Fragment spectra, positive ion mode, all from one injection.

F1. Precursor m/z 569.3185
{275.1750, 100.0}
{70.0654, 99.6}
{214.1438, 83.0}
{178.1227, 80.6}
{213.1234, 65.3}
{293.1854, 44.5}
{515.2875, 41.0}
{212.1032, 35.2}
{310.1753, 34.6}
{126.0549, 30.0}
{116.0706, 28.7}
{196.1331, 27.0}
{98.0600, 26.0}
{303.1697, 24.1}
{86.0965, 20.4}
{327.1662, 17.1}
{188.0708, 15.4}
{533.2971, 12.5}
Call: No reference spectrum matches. Candidate ion formulas, none certain: C27H45N4O9+ (100% of fragment height). Losses from the precursor: 2 H2O to 533.2971, 3 H2O to 515.2875. By mass alone: 126.0549 C6H8NO2+, 116.0706 C5H10NO2+, 98.0600 C5H8NO+, 86.0965 C5H12N+, 70.0654 C4H8N+. Possible markers: 86.0965 (leucine or isoleucine immonium), 70.0654 (proline immonium). RT 2.3 min.

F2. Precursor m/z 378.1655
{116.0707, 100.0} = C5H10NO2+
{70.0655, 38.1} = C4H8N+
{235.1078, 35.3} = C12H15N2O3+
{120.0808, 26.3} = C8H10N+
{205.0910, 9.9}
{175.0867, 9.1} = C10H11N2O+
{86.0965, 8.9} = C5H12N+
{130.0652, 5.5} = C9H8N+
{72.0811, 5.3} = C4H10N+
{323.1967, 4.1}
Call: Tentatively Asp-Phe-Pro, NC(CC(=O)O)C(=O)NC(Cc1ccccc1)C(=O)N1CCCC1C(=O)O or a related isomer (C18H23N3O6, [M+H]+). RT 2.3 min.
Possible structures for C18H23N3O6 [M+H]+ (probability): Asp-Phe-Pro, NC(CC(=O)O)C(=O)NC(Cc1ccccc1)C(=O)N1CCCC1C(=O)O, p=0.59; none of these, p=0.41

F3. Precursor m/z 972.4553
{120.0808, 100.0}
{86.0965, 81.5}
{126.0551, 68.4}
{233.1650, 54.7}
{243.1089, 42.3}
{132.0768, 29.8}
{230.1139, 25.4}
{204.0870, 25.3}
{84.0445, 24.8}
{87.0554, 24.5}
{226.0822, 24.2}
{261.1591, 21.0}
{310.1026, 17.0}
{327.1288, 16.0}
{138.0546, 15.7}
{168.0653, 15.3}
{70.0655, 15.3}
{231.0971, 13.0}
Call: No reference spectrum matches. No confident formula. By mass alone: 126.0551 C6H8NO2+, 120.0808 C8H10N+, 87.0554 C3H7N2O+, 86.0965 C5H12N+, 84.0445 C4H6NO+, 70.0655 C4H8N+. Possible markers: 120.0808 (phenylalanine immonium), 86.0965 (leucine or isoleucine immonium), 84.0445 (glutamate or glutamine fragment). RT 2.4 min.

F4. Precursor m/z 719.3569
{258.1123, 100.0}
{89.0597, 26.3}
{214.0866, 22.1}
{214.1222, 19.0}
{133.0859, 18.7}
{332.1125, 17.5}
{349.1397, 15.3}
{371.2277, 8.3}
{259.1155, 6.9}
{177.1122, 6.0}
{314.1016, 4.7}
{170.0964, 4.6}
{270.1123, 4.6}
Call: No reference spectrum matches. No confident formula. By mass alone: 89.0597 C4H9O2+. Possible markers: 89.0597 (polyethylene glycol unit). RT 2.4 min.

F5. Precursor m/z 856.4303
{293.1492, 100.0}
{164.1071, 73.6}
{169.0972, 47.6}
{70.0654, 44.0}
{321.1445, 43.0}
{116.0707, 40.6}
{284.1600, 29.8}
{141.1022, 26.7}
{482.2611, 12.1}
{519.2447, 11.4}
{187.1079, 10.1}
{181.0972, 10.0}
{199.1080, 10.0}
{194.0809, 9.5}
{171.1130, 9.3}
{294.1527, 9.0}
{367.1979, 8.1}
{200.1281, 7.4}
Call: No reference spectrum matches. No confident formula. By mass alone: 171.1130 C8H15N2O2+, 169.0972 C8H13N2O2+, 164.1071 C10H14NO+, 141.1022 C7H13N2O+, 116.0707 C5H10NO2+, 70.0654 C4H8N+. Possible markers: 70.0654 (proline immonium). RT 2.4 min.

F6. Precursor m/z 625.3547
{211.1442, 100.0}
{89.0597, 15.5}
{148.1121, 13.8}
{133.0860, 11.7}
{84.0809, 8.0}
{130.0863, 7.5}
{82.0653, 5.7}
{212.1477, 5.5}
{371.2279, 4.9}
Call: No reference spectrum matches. Candidate ion formulas, none certain: C28H53N2O13+ (94% of fragment height). By mass alone: 148.1121 C10H14N+, 130.0863 C6H12NO2+, 89.0597 C4H9O2+, 84.0809 C5H10N+, 82.0653 C5H8N+. Possible markers: 89.0597 (polyethylene glycol unit). RT 2.4 min.

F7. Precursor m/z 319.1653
{176.1071, 100.0} = C11H14NO+
{116.0706, 12.0} = C5H10NO2+
{158.0966, 12.0} = C11H12N+
{319.1649, 9.2} = C17H23N2O4+ (precursor)
{70.0654, 7.1} = C4H8N+
{177.1119, 5.3}
Call: C17H23N2O4+; most likely C17H22N2O4 as [M+H]+. No structure assigned. Likely class: Carboxylic acids and derivatives. RT 2.4 min.

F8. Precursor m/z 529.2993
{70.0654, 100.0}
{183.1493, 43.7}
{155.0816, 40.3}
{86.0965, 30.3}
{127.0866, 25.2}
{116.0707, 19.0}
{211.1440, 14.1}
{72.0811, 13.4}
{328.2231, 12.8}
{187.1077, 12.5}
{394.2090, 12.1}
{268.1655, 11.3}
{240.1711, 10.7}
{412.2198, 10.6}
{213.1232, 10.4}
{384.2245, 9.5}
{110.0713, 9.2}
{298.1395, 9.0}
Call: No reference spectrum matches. Candidate ion formulas, none certain: C26H42N4NaO6+ (100% of fragment height). By mass alone: 155.0816 C7H11N2O2+, 127.0866 C6H11N2O+, 116.0707 C5H10NO2+, 110.0713 C5H8N3+, 86.0965 C5H12N+, 72.0811 C4H10N+, 70.0654 C4H8N+. Possible markers: 70.0654 (proline immonium). RT 2.5 min.

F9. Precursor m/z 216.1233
{156.1021, 100.0} = C8H14NO2+ (C2H4O2 lost)
{82.0653, 87.5} = C5H8N+
{100.0757, 44.4} = C5H10NO+
{128.0706, 36.3} = C6H10NO2+ (C4H8O2 lost)
{142.0863, 29.2} = C7H12NO2+ (C3H6O2 lost)
{216.1232, 19.1} = C10H18NO4+ (precursor)
{124.0758, 14.8} = C7H10NO+ (C3H8O3 lost)
{83.0493, 14.0} = C5H7O+
{174.1126, 12.8} = C8H16NO3+ (C2H2O lost)
{60.0449, 11.8} = C2H6NO+
{85.0649, 11.7} = C5H9O+
{72.0811, 9.1} = C4H10N+
{128.1071, 9.0} = C7H14NO+ (C3H4O3 lost)
{84.0809, 7.8} = C5H10N+
{86.0965, 5.7} = C5H12N+
{70.0654, 5.6} = C4H8N+
{110.0712, 4.9}
{170.0812, 4.6} = C8H12NO3+ (C2H6O lost)
Call: C10H18NO4+; most likely C10H17NO4 as [M+H]+. No structure assigned. Likely class: Carboxylic acids and derivatives. RT 2.5 min.

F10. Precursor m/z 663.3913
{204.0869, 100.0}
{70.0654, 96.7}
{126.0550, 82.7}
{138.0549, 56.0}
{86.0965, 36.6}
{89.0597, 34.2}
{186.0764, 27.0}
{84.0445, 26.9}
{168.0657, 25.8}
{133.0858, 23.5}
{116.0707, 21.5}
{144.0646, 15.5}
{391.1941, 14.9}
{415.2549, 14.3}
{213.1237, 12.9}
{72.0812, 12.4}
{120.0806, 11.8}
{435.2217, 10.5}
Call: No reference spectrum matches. No confident formula. By mass alone: 168.0657 C8H10NO3+, 138.0549 C7H8NO2+, 126.0550 C6H8NO2+, 120.0806 C8H10N+, 116.0707 C5H10NO2+, 89.0597 C4H9O2+, 86.0965 C5H12N+, 84.0445 C4H6NO+, 72.0812 C4H10N+, 70.0654 C4H8N+. Possible markers: 89.0597 (polyethylene glycol unit), 86.0965 (leucine or isoleucine immonium), 84.0445 (glutamate or glutamine fragment). RT 2.5 min.

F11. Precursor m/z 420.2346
{126.0550, 100.0} = C6H8NO2+
{72.0811, 78.9} = C4H10N+
{217.1550, 62.1} = C10H21N2O3+
{84.0445, 40.9} = C4H6NO+
{86.0965, 32.0} = C5H12N+
{70.0655, 26.6} = C4H8N+
{116.0707, 9.1} = C5H10NO2+
{204.0870, 7.3} = C8H14NO5+
{120.0808, 6.9} = C8H10N+
{118.0862, 5.4} = C5H12NO2+
{74.0603, 4.7} = C3H8NO+
{75.0444, 4.4} = C3H7O2+
Call: Tentative composition C18H34N3O8+. RT 2.7 min.

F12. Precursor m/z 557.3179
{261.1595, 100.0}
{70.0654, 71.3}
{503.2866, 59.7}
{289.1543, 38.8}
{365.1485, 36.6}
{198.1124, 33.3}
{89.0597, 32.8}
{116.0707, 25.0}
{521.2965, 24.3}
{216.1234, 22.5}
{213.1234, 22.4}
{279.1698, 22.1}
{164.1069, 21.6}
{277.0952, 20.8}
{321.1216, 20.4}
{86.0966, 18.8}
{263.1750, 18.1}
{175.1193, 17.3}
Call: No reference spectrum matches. Candidate ion formulas, none certain: C26H45N4O9+ (100% of fragment height). Losses from the precursor: 2 H2O to 521.2965, 3 H2O to 503.2866. By mass alone: 164.1069 C10H14NO+, 116.0707 C5H10NO2+, 89.0597 C4H9O2+, 86.0966 C5H12N+, 70.0654 C4H8N+. Possible markers: 89.0597 (polyethylene glycol unit), 86.0966 (leucine or isoleucine immonium), 70.0654 (proline immonium). RT 2.7 min.

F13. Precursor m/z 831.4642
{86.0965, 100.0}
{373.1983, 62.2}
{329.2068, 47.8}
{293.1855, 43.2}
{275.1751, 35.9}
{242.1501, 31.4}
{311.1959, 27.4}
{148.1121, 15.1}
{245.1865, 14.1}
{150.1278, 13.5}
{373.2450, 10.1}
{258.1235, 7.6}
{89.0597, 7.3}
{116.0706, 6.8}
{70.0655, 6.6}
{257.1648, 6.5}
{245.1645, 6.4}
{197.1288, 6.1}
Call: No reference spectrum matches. No confident formula. By mass alone: 150.1278 C10H16N+, 148.1121 C10H14N+, 116.0706 C5H10NO2+, 89.0597 C4H9O2+, 86.0965 C5H12N+, 70.0655 C4H8N+. Possible markers: 86.0965 (leucine or isoleucine immonium). RT 2.7 min.

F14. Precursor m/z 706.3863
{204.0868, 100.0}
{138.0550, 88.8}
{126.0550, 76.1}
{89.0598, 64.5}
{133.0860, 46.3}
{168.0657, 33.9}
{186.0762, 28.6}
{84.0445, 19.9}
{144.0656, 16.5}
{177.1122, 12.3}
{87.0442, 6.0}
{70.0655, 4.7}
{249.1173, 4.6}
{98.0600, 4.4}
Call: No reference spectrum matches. No confident formula. By mass alone: 168.0657 C8H10NO3+, 144.0656 C6H10NO3+, 138.0550 C7H8NO2+, 126.0550 C6H8NO2+, 89.0598 C4H9O2+, 87.0442 C4H7O2+, 84.0445 C4H6NO+. Possible markers: 89.0598 (polyethylene glycol unit), 84.0445 (glutamate or glutamine fragment). RT 2.7 min.

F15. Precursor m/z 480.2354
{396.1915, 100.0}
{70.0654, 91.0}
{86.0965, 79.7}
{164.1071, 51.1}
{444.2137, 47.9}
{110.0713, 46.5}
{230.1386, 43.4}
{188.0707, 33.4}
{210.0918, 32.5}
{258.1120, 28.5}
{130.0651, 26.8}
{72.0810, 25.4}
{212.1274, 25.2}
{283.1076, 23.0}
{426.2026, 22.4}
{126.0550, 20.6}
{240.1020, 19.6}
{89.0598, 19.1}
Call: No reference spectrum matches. No confident formula. Losses from the precursor: 2 H2O to 444.2137, 3 H2O to 426.2026. By mass alone: 164.1071 C10H14NO+, 130.0651 C9H8N+, 126.0550 C6H8NO2+, 110.0713 C5H8N3+, 89.0598 C4H9O2+, 86.0965 C5H12N+, 72.0810 C4H10N+, 70.0654 C4H8N+. Possible markers: 130.0651 (indole methylene), 110.0713 (histidine immonium), 89.0598 (polyethylene glycol unit). RT 2.9 min.

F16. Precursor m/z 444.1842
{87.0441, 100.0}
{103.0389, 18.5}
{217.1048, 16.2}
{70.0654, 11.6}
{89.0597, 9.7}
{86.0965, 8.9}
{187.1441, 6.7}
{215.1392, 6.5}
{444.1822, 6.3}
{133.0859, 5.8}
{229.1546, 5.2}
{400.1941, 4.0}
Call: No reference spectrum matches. No confident formula. By mass alone: 103.0389 C4H7O3+, 89.0597 C4H9O2+, 87.0441 C4H7O2+, 86.0965 C5H12N+, 70.0654 C4H8N+. RT 2.9 min.

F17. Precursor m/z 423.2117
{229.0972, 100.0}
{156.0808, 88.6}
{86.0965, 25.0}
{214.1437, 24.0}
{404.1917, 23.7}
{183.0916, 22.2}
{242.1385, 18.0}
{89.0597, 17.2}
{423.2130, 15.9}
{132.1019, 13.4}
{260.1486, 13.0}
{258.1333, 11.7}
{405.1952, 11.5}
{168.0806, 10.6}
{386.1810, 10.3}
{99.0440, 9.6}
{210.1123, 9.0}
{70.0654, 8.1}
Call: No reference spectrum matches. No confident formula. By mass alone: 156.0808 C11H10N+, 132.1019 C6H14NO2+, 99.0440 C5H7O2+, 89.0597 C4H9O2+, 86.0965 C5H12N+, 70.0654 C4H8N+. Possible markers: 89.0597 (polyethylene glycol unit), 86.0965 (leucine or isoleucine immonium). RT 3.0 min.

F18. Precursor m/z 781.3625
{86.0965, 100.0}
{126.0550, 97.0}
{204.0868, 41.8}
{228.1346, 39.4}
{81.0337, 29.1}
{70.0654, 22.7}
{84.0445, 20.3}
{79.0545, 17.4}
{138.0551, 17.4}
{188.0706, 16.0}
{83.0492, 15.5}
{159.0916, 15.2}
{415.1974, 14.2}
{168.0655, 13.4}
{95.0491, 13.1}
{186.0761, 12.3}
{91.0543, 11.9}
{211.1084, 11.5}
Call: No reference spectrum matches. No confident formula. By mass alone: 168.0655 C8H10NO3+, 159.0916 C10H11N2+, 138.0551 C7H8NO2+, 126.0550 C6H8NO2+, 95.0491 C6H7O+, 91.0543 C7H7+, 86.0965 C5H12N+, 84.0445 C4H6NO+, 83.0492 C5H7O+, 81.0337 C5H5O+, 79.0545 C6H7+, 70.0654 C4H8N+. Possible markers: 159.0916 (tryptophan immonium), 86.0965 (leucine or isoleucine immonium), 84.0445 (glutamate or glutamine fragment). RT 3.0 min.

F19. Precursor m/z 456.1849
{292.1173, 100.0} = C15H18NO5+
{438.1756, 84.9} = C21H28NO9+ (H2O lost)
{120.0808, 76.2} = C8H10N+
{244.0967, 75.4} = C14H14NO3+
{248.1279, 70.7} = C14H18NO3+
{86.0965, 57.8} = C5H12N+
{420.1649, 55.7} = C21H26NO8+ (2 H2O lost)
{264.1229, 48.4} = C14H18NO4+
{87.0441, 44.1} = C4H7O2+
{310.1277, 43.8} = C15H20NO6+
{70.0654, 41.7} = C4H8N+
{132.0808, 38.7} = C9H10N+
{166.0863, 36.0} = C9H12NO2+
{101.0597, 33.7} = C5H9O2+
{57.0340, 30.0} = C3H5O+
{276.1228, 29.7} = C15H18NO4+
{294.1332, 27.7} = C15H20NO5+
{116.0706, 26.9} = C5H10NO2+
Call: Tentative composition C21H30NO10+. RT 3.0 min.

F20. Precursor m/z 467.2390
{229.0972, 100.0} = C13H13N2O2+
{156.0809, 85.7} = C11H10N+
{183.0916, 22.4} = C12H11N2+
{89.0597, 15.6}
{467.2354, 12.2} = C24H31N6O4+ (precursor)
{168.0808, 10.9} = C12H10N+
{230.1005, 6.8}
{133.0858, 5.8}
{157.0844, 4.9}
{158.0965, 4.8} = C11H12N+
Call: Tentative composition C24H31N6O4+. RT 3.1 min.

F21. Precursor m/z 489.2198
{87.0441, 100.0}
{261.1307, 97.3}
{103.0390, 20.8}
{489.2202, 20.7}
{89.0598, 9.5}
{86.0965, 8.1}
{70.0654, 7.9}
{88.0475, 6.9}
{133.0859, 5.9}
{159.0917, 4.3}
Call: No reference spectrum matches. No confident formula. By mass alone: 103.0390 C4H7O3+, 89.0598 C4H9O2+, 87.0441 C4H7O2+, 86.0965 C5H12N+, 70.0654 C4H8N+. RT 3.1 min.

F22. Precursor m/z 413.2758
{86.0965, 100.0} = C5H12N+
{185.1285, 37.2} = C9H17N2O2+
{157.1337, 30.8} = C8H17N2O+
{116.0706, 26.3} = C5H10NO2+
{229.1547, 22.7} = C11H21N2O3+
{70.0654, 17.7} = C4H8N+
{298.2118, 5.8} = C15H28N3O3+
{370.1840, 5.1}
{356.1433, 4.1}
Call: Tentatively CCC(C)C(N)C(=O)NC(CC(C)C)C(=O)NC(C)C(=O)N1CCCC1C(=O)O or a related isomer (C20H36N4O5, [M+H]+). Likely class: Polypeptides. RT 3.1 min.

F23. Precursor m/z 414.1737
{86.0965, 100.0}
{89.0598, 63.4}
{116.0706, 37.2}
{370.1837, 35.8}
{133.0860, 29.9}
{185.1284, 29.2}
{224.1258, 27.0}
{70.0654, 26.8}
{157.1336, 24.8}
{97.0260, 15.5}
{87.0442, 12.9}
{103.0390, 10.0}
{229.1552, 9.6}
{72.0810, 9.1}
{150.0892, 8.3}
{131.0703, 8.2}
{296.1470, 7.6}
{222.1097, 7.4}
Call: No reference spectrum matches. No confident formula. Losses from the precursor: CO2 to 370.1837. By mass alone: 157.1336 C8H17N2O+, 131.0703 C6H11O3+, 116.0706 C5H10NO2+, 103.0390 C4H7O3+, 89.0598 C4H9O2+, 87.0442 C4H7O2+, 86.0965 C5H12N+, 72.0810 C4H10N+, 70.0654 C4H8N+. Possible markers: 89.0598 (polyethylene glycol unit), 86.0965 (leucine or isoleucine immonium), 70.0654 (proline immonium). RT 3.1 min.

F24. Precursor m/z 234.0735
{86.0965, 100.0}
{70.0654, 72.5} = C4H8N+
{110.0713, 54.2}
{84.0809, 52.8} = C5H10N+
{120.0807, 44.8} = C8H10N+
{72.0810, 44.2} = C4H10N+
{190.0839, 37.9} = C9H13NNaO2+ (CO2 lost)
{136.0758, 31.1} = C8H10NO+ (C2H3NaO3 lost)
{234.0774, 30.4}
{107.0493, 29.9} = C7H7O+
{69.0702, 26.5} = C5H9+
{84.0445, 25.1} = C4H6NO+
{56.9653, 22.1}
{74.0604, 21.5} = C3H8NO+
{139.0515, 17.1}
{84.9598, 17.1}
{55.0548, 16.5} = C4H7+
{176.0467, 15.8} = C10H8O3+•
Call: Tentative composition C10H13NNaO4+. RT 3.2 min.

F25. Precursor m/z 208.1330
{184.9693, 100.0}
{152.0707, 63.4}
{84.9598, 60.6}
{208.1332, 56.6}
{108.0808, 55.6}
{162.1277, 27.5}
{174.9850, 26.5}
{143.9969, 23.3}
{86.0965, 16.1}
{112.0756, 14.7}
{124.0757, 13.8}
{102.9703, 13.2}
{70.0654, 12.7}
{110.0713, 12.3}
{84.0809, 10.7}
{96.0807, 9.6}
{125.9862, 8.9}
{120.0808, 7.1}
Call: The ion is C12H18NO2+. RT 3.2 min.

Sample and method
Species: Homo sapiens
MS platform: Q Exactive
Study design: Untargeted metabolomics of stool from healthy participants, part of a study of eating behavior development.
Clinical group: healthy
Material: stool
Extract: ethanol-water (9:1)
Method: C18 RP-UHPLC, Q Exactive, positive mode
Dataset: SEED Group - Eating behavior development in infants
Keywords: Metabolomics
